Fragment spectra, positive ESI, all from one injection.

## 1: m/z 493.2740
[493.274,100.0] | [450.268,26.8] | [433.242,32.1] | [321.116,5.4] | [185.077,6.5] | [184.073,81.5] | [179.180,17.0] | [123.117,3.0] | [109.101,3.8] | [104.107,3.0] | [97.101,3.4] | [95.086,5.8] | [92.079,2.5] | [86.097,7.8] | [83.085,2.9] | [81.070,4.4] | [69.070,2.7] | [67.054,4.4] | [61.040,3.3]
Mass differences fit HNCO to 450.268. Small ions: 95.086 C7H11+, 86.097 C5H12N+, 81.070 C6H9+, 67.054 C5H7+. It comes off at 835 s.

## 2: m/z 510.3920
[510.390,12.0] = precursor | [492.349,3.1] | [184.073,100.0] = C5H15NO4P+ | [104.107,93.3] = C5H14NO+ | [86.096,10.0] = C5H12N+
Probably LPC O-18:0, C26H56NO6P, as [M+H]+. Estimated probability 0.76. It comes off at 835 s.

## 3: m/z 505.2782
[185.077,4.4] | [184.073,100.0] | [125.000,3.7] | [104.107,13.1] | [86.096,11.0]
Small ions: 104.107 C5H14NO+, 86.096 C5H12N+. It comes off at 835 s.

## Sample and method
Organism or sample type: Homo sapiens
Sample: material: plasma; method: LC-MS/MS positive, data-dependent MS2 setting IE1
Data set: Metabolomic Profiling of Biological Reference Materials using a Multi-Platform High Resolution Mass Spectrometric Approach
Tags: Metabolomics, Biofluid
Accession: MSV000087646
